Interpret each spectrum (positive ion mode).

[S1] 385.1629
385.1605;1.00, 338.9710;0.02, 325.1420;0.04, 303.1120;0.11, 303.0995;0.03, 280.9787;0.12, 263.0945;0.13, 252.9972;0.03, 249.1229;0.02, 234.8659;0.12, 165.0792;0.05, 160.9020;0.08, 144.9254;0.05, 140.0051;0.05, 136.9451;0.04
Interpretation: Best ion formula, uncertain: C20H26NaO6+. This scan alone may not settle the call. RT = 31 s

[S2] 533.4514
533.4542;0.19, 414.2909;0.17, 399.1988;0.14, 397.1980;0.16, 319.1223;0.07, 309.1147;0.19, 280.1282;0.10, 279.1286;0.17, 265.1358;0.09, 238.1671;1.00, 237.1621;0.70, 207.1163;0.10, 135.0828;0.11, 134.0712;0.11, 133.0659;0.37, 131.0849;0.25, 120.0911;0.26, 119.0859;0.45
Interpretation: Low-mass fragments fit 131.0849 C10H11+, 119.0859 C9H11+. RT = 176 s

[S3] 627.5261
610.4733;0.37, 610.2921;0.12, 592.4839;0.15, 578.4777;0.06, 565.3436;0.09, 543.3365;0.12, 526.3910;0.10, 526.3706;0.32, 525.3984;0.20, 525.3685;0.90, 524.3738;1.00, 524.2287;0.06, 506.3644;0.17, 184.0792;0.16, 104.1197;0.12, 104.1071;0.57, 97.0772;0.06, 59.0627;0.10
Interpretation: Best ion formula, uncertain: C36H71N2O6+. This ion alone may not settle the call. RT = 142 s

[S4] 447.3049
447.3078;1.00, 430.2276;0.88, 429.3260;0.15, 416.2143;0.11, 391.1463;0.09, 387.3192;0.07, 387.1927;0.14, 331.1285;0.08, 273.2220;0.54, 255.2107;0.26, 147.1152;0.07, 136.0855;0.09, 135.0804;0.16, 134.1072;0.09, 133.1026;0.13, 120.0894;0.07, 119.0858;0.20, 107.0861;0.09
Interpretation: Best ion formula, uncertain: C27H43O5+. This scan alone may not settle the call. RT = 43 s

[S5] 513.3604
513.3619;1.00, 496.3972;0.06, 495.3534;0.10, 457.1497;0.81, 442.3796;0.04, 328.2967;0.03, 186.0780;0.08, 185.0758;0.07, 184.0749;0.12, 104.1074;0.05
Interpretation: Mass differences fit H2O to 495.3534. Low-mass fragments fit 104.1074 C5H14NO+. RT = 123 s

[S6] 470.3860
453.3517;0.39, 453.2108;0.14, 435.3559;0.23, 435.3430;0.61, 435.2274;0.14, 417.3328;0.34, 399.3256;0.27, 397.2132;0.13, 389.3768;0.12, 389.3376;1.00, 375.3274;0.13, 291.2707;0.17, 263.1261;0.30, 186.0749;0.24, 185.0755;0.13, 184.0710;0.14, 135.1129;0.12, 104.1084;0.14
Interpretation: No confident match or formula. RT = 65 s

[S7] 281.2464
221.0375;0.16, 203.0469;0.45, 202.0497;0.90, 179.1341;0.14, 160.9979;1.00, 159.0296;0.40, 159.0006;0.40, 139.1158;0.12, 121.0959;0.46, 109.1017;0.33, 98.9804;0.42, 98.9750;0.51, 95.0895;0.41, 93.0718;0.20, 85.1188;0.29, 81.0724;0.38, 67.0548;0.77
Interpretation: Low-mass fragments fit 109.1017 C8H13+, 67.0548 C5H7+. RT = 178 s

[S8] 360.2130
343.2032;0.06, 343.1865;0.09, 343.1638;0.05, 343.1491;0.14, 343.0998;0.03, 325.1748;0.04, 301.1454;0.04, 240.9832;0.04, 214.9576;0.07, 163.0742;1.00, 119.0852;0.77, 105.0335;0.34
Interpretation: Low-mass fragments fit 119.0852 C9H11+. Candidate ion formulas, none certain: C16H30N3O6+, score 0.40. RT = 66 s

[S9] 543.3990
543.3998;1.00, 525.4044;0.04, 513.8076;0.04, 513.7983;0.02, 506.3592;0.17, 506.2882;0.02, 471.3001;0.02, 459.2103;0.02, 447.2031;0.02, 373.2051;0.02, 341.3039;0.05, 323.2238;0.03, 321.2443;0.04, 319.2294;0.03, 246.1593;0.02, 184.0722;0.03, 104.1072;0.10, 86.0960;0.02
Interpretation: Low-mass fragments fit 104.1072 C5H14NO+, 86.0960 C5H12N+. Commonly read as 104.1072 (choline), though other structures fit. RT = 138 s

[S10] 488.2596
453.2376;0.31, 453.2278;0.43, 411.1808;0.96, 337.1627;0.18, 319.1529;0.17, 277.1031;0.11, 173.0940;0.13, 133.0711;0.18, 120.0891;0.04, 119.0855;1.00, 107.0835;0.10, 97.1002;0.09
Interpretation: Low-mass fragments fit 119.0855 C9H11+, 97.1002 C7H13+. Candidate ion formulas, none certain: C25H39NNaO7+, score 0.21. RT = 57 s

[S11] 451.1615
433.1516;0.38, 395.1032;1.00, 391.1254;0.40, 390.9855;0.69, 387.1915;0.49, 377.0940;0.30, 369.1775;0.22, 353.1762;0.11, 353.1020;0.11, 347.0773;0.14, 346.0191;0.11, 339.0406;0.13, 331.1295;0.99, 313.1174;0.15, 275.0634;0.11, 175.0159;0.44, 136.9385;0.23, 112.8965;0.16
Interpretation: Mass differences fit H2O to 433.1516, C4H8 to 395.1032. RT = 30 s

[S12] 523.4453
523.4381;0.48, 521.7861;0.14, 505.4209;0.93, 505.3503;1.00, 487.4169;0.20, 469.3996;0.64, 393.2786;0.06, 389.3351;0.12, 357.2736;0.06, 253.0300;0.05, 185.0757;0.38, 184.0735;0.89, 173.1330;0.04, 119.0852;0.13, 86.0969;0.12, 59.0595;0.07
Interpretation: Low-mass fragments fit 119.0852 C9H11+, 86.0969 C5H12N+, 59.0595 C2H7N2+. RT = 138 s

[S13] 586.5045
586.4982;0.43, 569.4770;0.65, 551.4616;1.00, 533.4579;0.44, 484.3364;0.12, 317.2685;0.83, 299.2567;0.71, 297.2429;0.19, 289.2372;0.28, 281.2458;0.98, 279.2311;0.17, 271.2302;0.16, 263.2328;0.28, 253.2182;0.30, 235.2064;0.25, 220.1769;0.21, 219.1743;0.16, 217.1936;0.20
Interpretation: Likely formula C34H64O6 ([M+NH4]+, ion C34H68NO6+). Confidence 0.95. RT = 158 s

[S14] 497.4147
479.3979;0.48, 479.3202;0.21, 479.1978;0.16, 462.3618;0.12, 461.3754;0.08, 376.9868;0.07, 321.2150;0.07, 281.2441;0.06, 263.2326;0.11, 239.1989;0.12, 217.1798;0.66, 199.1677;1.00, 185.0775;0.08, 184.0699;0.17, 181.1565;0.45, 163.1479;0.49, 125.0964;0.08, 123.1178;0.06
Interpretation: Low-mass fragments fit 163.1479 C12H19+, 123.1178 C9H15+. RT = 153 s

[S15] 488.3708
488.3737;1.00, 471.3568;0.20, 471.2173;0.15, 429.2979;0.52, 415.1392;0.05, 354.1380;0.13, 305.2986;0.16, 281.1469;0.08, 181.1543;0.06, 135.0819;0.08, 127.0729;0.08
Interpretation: Mass differences fit C3H9N to 429.2979. The ion is C30H50NO4+. RT = 117 s

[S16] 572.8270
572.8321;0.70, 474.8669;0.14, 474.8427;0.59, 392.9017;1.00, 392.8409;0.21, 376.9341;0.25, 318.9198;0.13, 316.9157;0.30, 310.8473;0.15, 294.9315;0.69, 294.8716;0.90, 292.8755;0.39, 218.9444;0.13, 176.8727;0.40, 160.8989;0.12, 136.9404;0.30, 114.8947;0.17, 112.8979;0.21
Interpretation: Reads as inorganic or metal-containing ion. Confidence 0.80. RT = 26 s

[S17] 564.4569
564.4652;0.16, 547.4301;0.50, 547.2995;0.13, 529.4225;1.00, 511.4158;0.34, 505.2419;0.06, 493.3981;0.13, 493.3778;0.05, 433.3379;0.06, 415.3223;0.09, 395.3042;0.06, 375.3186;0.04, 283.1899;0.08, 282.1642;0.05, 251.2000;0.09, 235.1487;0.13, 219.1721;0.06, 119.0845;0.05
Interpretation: Mass differences fit H2O + NH3 to 529.4225. Best ion formula, uncertain: C34H62NO5+. This scan alone may not settle the call. Confidence 0.56. RT = 152 s

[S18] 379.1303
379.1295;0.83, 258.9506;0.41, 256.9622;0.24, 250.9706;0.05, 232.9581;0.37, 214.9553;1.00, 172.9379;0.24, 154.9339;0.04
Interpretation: Best ion formula, uncertain: C18H23N2O5S+. Much of the strong signal is not assigned to this ion. RT = 74 s

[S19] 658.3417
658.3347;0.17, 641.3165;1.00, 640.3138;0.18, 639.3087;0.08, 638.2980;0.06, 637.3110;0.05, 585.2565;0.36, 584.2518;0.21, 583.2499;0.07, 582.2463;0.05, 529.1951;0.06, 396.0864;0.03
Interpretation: Mass differences fit NH3 to 641.3165. Candidate ion formulas, none certain: C39H46F2N3O4+, score 0.09. RT = 161 s

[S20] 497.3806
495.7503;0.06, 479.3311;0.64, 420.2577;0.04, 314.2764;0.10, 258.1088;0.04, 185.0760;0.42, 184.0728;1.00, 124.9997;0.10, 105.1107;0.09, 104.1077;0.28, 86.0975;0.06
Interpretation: Low-mass fragments fit 104.1077 C5H14NO+, 86.0975 C5H12N+. Commonly read as 104.1077 (choline), though other structures fit. RT = 97 s

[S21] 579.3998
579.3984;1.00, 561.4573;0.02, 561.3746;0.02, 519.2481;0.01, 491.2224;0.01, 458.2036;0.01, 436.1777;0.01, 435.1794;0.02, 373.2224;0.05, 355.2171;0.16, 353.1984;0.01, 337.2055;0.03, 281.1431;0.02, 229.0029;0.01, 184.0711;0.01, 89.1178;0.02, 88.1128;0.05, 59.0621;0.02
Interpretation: Best ion formula, uncertain: C32H60KO6+. This ion alone may not settle the call. RT = 115 s

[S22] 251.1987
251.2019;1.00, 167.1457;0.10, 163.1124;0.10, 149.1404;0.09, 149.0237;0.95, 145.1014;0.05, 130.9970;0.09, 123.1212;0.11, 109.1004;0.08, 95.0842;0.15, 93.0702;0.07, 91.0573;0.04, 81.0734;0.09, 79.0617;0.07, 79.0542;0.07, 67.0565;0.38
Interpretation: Best ion formula, uncertain: C16H27O2+. This scan alone may not settle the call. Much of the strong signal is not assigned to this ion. RT = 137 s

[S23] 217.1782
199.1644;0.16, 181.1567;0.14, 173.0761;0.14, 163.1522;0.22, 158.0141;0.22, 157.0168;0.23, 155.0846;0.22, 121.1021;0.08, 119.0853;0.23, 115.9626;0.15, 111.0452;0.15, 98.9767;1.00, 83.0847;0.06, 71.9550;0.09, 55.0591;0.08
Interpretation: Low-mass fragments fit 83.0847 C6H11+. RT = 165 s

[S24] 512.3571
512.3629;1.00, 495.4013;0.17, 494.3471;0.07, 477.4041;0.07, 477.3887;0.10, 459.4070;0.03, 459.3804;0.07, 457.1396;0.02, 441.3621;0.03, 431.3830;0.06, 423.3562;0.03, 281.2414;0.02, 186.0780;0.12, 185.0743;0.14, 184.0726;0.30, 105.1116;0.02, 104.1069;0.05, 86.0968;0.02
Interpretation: Mass differences fit H2O to 494.3471. Low-mass fragments fit 104.1069 C5H14NO+, 86.0968 C5H12N+. Commonly read as 104.1069 (choline), though other structures fit. RT = 113 s

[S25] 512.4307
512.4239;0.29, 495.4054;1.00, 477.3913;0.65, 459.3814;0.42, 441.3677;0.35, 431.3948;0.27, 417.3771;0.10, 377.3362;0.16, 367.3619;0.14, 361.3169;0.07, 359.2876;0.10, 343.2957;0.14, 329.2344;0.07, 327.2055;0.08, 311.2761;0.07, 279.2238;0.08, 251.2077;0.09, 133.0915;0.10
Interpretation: Mass differences fit NH3 to 495.4054. Candidate ion formulas, none certain: C30H58NO5+, score 0.30. RT = 90 s

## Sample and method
Organism or sample type: Homo sapiens
Sample: material: plasma; clinical group: control
Project: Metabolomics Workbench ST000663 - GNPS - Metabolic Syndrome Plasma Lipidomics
Tags: Metabolomics Workbench, ST000663, MS analysis
